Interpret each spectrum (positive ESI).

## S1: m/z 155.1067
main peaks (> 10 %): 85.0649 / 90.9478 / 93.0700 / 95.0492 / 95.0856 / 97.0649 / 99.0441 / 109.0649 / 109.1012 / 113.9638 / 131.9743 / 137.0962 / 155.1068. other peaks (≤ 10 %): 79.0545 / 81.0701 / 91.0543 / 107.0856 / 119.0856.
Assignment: C9H15O2+; most likely C9H14O2 as [M+H]+. No structure assigned. Confidence 0.83. It comes off at 1.9 min.
Peak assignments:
- m/z 155.1068 precursor
- m/z 137.0962 C9H13O+ (H2O lost)
- m/z 119.0856 C9H11+ (2 H2O lost)
- m/z 109.1012 C8H13+ (CH2O2 lost)
- m/z 109.0649 C7H9O+ (C2H6O lost)
- m/z 107.0856 C8H11+ (CH4O2 lost)
- m/z 99.0441 C5H7O2+ (C4H8 lost)
- m/z 97.0649 C6H9O+ (C3H6O lost)
- m/z 95.0856 C7H11+ (C2H4O2 lost)
- m/z 95.0492 C6H7O+ (C3H8O lost)
- m/z 93.0700 C7H9+ (C2H6O2 lost)
- m/z 91.0543 C7H7+ (C2H8O2 lost)
- m/z 85.0649 C5H9O+ (C4H6O lost)
- m/z 81.0701 C6H9+ (C3H6O2 lost)
- m/z 79.0545 C6H7+ (C3H8O2 lost)

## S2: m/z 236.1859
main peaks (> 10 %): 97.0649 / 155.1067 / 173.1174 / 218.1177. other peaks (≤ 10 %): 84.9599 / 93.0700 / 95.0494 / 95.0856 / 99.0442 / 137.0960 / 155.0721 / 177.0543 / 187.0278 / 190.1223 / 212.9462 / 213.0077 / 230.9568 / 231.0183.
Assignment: Ion formula probably C11H26NO4+. Confidence 0.81. It comes off at 2.0 min.
Peak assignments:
- m/z 173.1174 C9H17O3+ (C2H9NO lost)
- m/z 155.1067 C9H15O2+ (C2H11NO2 lost)
- m/z 137.0960 C9H13O+ (C2H13NO3 lost)
- m/z 99.0442 C5H7O2+ (C6H19NO2 lost)
- m/z 97.0649 C6H9O+ (C5H17NO3 lost)
- m/z 95.0856 C7H11+ (C4H15NO4 lost)
- m/z 93.0700 C7H9+ (C4H17NO4 lost)

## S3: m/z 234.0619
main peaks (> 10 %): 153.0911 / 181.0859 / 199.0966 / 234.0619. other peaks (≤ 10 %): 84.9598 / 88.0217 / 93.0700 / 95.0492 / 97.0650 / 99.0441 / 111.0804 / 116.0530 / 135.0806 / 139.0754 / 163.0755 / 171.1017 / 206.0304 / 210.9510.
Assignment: Neutral losses: C2H4 to 206.0304. Small ions: 99.0441 C5H7O2+, 95.0492 C6H7O+. It comes off at 2.1 min.

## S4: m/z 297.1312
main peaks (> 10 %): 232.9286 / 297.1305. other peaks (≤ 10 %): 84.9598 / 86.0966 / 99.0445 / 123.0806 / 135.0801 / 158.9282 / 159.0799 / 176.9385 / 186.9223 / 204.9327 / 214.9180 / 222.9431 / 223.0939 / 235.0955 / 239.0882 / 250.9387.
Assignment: Likely inorganic or metal-containing ion. Confidence 0.80. It comes off at 2.1 min.

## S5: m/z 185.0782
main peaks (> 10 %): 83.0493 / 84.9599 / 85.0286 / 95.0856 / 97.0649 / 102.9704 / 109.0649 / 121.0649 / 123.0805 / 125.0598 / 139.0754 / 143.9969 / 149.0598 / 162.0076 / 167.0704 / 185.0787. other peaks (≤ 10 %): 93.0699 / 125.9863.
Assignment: No annotation. It comes off at 2.2 min.

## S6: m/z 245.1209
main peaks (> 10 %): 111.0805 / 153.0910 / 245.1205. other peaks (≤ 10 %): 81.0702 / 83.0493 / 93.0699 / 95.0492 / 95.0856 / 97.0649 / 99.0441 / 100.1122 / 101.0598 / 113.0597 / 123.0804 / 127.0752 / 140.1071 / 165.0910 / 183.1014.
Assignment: Small ions: 113.0597 C6H9O2+, 111.0805 C7H11O+, 101.0598 C5H9O2+, 99.0441 C5H7O2+, 97.0649 C6H9O+, 95.0856 C7H11+, 95.0492 C6H7O+, 93.0699 C7H9+, 83.0493 C5H7O+, 81.0702 C6H9+. It comes off at 2.2 min.

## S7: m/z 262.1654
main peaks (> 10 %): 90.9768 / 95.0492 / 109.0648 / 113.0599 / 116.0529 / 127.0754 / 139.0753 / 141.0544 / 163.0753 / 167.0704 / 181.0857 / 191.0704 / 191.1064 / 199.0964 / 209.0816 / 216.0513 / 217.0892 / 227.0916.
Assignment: Ion formula probably C12H24NO5+. Another ion of the same compound would help confirm this. Confidence 0.69. It comes off at 2.3 min.
Peak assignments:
- m/z 199.0964 C10H15O4+ (C2H9NO lost)
- m/z 191.1064 C12H15O2+ (H9NO3 lost)
- m/z 181.0857 C10H13O3+ (C2H11NO2 lost)
- m/z 167.0704 C9H11O3+ (C3H13NO2 lost)
- m/z 163.0753 C10H11O2+ (C2H13NO3 lost)
- m/z 141.0544 C7H9O3+ (C5H15NO2 lost)
- m/z 139.0753 C8H11O2+ (C4H13NO3 lost)
- m/z 113.0599 C6H9O2+ (C6H15NO3 lost)
- m/z 109.0648 C7H9O+ (C5H15NO4 lost)
- m/z 95.0492 C6H7O+ (C6H17NO4 lost)

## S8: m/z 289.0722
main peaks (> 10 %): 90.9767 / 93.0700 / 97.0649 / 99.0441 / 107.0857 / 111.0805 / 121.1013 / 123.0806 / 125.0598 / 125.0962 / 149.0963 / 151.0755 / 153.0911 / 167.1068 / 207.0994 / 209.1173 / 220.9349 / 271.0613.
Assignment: Neutral losses: H2O to 271.0613. Small ions: 167.1068 C10H15O2+, 153.0911 C9H13O2+, 151.0755 C9H11O2+, 125.0598 C7H9O2+, 111.0805 C7H11O+, 107.0857 C8H11+, 99.0441 C5H7O2+, 97.0649 C6H9O+, 93.0700 C7H9+. It comes off at 2.3 min.

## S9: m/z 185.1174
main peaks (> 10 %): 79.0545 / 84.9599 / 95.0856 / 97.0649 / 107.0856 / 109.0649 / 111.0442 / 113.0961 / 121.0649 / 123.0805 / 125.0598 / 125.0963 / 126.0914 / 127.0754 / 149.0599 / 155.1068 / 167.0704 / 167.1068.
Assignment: C10H17O3+; most likely C10H16O3 as [M+H]+. No structure assigned. Confidence 0.77. It comes off at 2.3 min.
Peak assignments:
- m/z 167.1068 C10H15O2+ (H2O lost)
- m/z 155.1068 C9H15O2+ (CH2O lost)
- m/z 125.0598 C7H9O2+ (C3H8O lost)
- m/z 121.0649 C8H9O+ (C2H8O2 lost)
- m/z 113.0961 C7H13O+ (C3H4O2 lost)
- m/z 111.0442 C6H7O2+ (C4H10O lost)
- m/z 109.0649 C7H9O+ (C3H8O2 lost)
- m/z 107.0856 C8H11+ (C2H6O3 lost)
- m/z 97.0649 C6H9O+ (C4H8O2 lost)
- m/z 95.0856 C7H11+ (C3H6O3 lost)
- m/z 79.0545 C6H7+ (C4H10O3 lost)

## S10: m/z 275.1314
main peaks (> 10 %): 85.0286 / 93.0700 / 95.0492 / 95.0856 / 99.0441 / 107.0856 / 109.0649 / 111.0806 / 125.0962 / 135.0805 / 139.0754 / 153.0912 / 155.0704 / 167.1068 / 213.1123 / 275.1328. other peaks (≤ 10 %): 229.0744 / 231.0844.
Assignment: Tentative formulas, best first: C13H23O4S+, score 0.79. If right, neutral C13H22O4S, [M+H]+. If C13H23O4S+: main product ions: 213.1123 C11H17O4+, 167.1068 C10H15O2+, 155.0704 C8H11O3+, 153.0912 C9H13O2+, 139.0754 C8H11O2+, 111.0806 C7H11O+, 109.0649 C7H9O+, 107.0856 C8H11+, 99.0441 C5H7O2+, 95.0856 C7H11+, 95.0492 C6H7O+, 93.0700 C7H9+, 85.0286 C4H5O2+. It comes off at 2.4 min.

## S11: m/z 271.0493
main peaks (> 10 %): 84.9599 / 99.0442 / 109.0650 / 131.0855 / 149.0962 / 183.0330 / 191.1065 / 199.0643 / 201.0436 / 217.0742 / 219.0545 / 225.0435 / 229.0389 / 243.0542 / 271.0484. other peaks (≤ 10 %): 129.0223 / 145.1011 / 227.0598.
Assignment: Neutral losses: CO to 243.0542, C2H2O to 229.0389, CH2O2 to 225.0435. Small ions: 109.0650 C7H9O+, 99.0442 C5H7O2+. It comes off at 2.4 min.

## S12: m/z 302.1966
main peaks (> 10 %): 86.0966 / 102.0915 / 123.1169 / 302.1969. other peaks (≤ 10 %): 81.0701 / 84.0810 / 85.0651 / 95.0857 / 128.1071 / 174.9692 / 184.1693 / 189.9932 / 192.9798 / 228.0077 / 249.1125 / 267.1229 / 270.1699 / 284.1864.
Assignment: [M+H]+ of C15H27NO5; best candidate, uncertain: CC1(C)CC(OC(=O)CCC(=O)O)CC(C)(C)N1CCO. Confidence 0.54. It comes off at 2.4 min.
Peak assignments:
- m/z 302.1969 precursor
- m/z 123.1169 C9H15+ (C6H13NO5 lost)
- m/z 102.0915 C5H12NO+
- m/z 86.0966 C5H12N+
- m/z 81.0701 C6H9+
Chance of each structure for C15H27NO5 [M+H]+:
- CC1(C)CC(OC(=O)CCC(=O)O)CC(C)(C)N1CCO, p=0.54
- CC1(C)CC(O)CC(C)(C)N1CCOC(=O)CCC(=O)O, p=0.07
- CCON1C(C)(C)CC(OC(=O)CCC(=O)O)CC1(C)C, p=0.03
- not listed, p=0.36

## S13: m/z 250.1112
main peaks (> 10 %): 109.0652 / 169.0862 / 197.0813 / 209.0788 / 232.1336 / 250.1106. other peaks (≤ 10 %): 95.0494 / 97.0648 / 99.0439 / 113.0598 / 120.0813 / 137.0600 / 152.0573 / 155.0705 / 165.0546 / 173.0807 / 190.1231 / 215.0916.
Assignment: Small ions: 113.0598 C6H9O2+. It comes off at 2.5 min.

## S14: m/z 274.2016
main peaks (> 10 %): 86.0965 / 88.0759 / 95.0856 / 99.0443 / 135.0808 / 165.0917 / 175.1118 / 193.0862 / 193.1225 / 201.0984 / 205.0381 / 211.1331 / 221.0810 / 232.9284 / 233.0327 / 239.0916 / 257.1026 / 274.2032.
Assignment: Small ions: 99.0443 C5H7O2+, 95.0856 C7H11+, 88.0759 C4H10NO+, 86.0965 C5H12N+. It comes off at 2.5 min.

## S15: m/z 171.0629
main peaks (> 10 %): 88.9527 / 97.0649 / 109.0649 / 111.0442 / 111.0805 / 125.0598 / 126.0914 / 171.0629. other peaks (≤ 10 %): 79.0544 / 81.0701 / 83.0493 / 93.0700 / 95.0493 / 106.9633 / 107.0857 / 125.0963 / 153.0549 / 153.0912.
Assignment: Ion formula probably C6H12NaO4+. The call may need more than this one scan. It comes off at 2.5 min.

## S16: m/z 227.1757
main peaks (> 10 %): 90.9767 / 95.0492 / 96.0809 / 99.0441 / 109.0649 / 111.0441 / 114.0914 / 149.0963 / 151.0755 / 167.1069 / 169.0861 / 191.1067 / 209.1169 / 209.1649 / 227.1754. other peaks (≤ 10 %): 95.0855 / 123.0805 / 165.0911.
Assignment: Ion formula probably C12H23N2O2+. Confidence 0.82. It comes off at 2.6 min.
Peak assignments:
- m/z 227.1754 precursor
- m/z 209.1649 C12H21N2O+ (H2O lost)
- m/z 167.1069 C10H15O2+ (C2H8N2 lost)
- m/z 114.0914 C6H12NO+ (C6H11NO lost)
- m/z 111.0441 C6H7O2+ (C6H16N2 lost)
- m/z 109.0649 C7H9O+ (C5H14N2O lost)
- m/z 99.0441 C5H7O2+ (C7H16N2 lost)
- m/z 96.0809 C6H10N+ (C6H13NO2 lost)
- m/z 95.0855 C7H11+ (C5H12N2O2 lost)
- m/z 95.0492 C6H7O+ (C6H16N2O lost)

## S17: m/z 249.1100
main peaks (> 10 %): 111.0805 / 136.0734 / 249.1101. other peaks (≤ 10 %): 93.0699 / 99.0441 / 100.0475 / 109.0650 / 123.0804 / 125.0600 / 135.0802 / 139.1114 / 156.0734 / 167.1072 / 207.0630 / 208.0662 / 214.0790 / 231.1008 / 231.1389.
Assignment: C12H18NaO4+; most likely C12H18O4 as [M+Na]+. No structure assigned. Another ion of the same compound would help confirm this. Confidence 0.79. It comes off at 2.7 min.
Peak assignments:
- m/z 249.1101 precursor
- m/z 139.1114 C9H15O+ (C3H3NaO3 lost)
- m/z 125.0600 C7H9O2+ (C5H9NaO2 lost)
- m/z 111.0805 C7H11O+ (C5H7NaO3 lost)
- m/z 109.0650 C7H9O+ (C5H9NaO3 lost)
- m/z 99.0441 C5H7O2+ (C7H11NaO2 lost)
- m/z 93.0699 C7H9+ (C5H9NaO4 lost)

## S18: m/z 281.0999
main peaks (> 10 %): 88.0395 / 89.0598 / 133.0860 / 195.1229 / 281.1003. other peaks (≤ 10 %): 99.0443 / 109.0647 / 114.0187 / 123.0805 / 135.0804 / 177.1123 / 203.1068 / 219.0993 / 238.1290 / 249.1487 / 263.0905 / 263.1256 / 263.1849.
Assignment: Small ions: 89.0598 C4H9O2+, 88.0395 C3H6NO2+. It comes off at 2.8 min.

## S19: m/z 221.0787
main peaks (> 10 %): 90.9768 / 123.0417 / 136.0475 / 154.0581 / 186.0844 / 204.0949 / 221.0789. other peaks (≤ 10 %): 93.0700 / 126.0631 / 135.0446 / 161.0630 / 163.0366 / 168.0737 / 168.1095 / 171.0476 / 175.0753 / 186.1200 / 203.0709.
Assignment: Composition C10H14NaO4+; not identified further. Another ion of the same compound would help confirm this. It comes off at 2.8 min.

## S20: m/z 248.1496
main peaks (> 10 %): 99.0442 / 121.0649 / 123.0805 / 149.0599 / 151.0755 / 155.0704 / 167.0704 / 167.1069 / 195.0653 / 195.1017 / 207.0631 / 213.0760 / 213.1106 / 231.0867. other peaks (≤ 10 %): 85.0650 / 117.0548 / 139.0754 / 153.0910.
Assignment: C11H22NO5+; most likely C11H18O5 as [M+NH4]+. No structure assigned. It comes off at 2.8 min.

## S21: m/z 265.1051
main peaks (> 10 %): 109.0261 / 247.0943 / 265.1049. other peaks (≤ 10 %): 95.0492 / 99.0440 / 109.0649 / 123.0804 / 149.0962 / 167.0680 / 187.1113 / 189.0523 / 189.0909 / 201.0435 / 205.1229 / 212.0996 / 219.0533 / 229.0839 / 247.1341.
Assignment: C12H18NaO5+; most likely C12H18O5 as [M+Na]+. No structure assigned. Confidence 0.78. It comes off at 2.8 min.
Peak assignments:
- m/z 265.1049 precursor
- m/z 247.0943 C12H16NaO4+ (H2O lost)
- m/z 189.0909 C12H13O2+ (H5NaO3 lost)
- m/z 189.0523 C9H10NaO3+ (C3H8O2 lost)
- m/z 167.0680 C7H12NaO3+ (C5H6O2 lost)
- m/z 109.0649 C7H9O+ (C5H9NaO4 lost)
- m/z 109.0261 C4H6NaO2+ (C8H12O3 lost)
- m/z 99.0440 C5H7O2+ (C7H11NaO3 lost)

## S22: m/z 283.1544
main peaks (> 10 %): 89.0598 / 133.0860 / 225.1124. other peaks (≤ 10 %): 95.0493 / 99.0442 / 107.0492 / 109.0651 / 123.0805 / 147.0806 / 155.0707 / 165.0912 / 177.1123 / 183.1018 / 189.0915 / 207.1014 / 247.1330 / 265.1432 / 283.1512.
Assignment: Composition C15H23O5+; not identified further. A better scan would help confirm this. Confidence 0.93. It comes off at 3.0 min.
Peak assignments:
- m/z 283.1512 precursor
- m/z 247.1330 C15H19O3+ (2 H2O lost)
- m/z 225.1124 C12H17O4+ (C3H6O lost)
- m/z 177.1123 C8H17O4+ (C7H6O lost)
- m/z 99.0442 C5H7O2+ (C10H16O3 lost)
- m/z 89.0598 C4H9O2+ (C11H14O3 lost)

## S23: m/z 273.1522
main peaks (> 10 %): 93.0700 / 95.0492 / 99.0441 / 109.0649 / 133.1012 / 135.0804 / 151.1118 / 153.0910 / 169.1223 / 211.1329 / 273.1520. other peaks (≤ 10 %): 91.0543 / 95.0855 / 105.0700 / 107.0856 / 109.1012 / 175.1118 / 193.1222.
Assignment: Ion formula probably C14H25O3S+. Confidence 0.76. It comes off at 3.0 min.
Peak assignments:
- m/z 273.1520 precursor
- m/z 211.1329 C12H19O3+ (C2H6S lost)
- m/z 193.1222 C12H17O2+ (C2H8OS lost)
- m/z 175.1118 C12H15O+ (C2H10O2S lost)
- m/z 169.1223 C10H17O2+ (C4H8OS lost)
- m/z 153.0910 C9H13O2+ (C5H12OS lost)
- m/z 151.1118 C10H15O+ (C4H10O2S lost)
- m/z 109.1012 C8H13+ (C6H12O3S lost)
- m/z 109.0649 C7H9O+ (C7H16O2S lost)
- m/z 107.0856 C8H11+ (C6H14O3S lost)
- m/z 105.0700 C8H9+ (C6H16O3S lost)
- m/z 99.0441 C5H7O2+ (C9H18OS lost)
- m/z 95.0855 C7H11+ (C7H14O3S lost)
- m/z 95.0492 C6H7O+ (C8H18O2S lost)
- m/z 93.0700 C7H9+ (C7H16O3S lost)
- m/z 91.0543 C7H7+ (C7H18O3S lost)

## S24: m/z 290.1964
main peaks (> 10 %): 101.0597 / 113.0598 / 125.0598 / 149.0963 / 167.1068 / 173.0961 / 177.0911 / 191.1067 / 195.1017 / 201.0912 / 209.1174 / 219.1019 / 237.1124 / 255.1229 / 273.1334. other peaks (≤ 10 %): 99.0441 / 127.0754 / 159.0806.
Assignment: Small ions: 113.0598 C6H9O2+, 101.0597 C5H9O2+, 99.0441 C5H7O2+. It comes off at 3.0 min.

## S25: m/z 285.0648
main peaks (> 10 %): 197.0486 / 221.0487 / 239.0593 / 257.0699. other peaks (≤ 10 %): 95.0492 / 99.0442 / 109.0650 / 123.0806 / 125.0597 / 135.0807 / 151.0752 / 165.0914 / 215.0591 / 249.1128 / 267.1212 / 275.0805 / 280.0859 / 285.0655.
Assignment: Likely metal adduct ion. Confidence 0.76. It comes off at 3.1 min.

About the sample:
Mass spectrometer: Q Exactive
Run type: blank
Title: DOM - Patagonia Fjord
Repository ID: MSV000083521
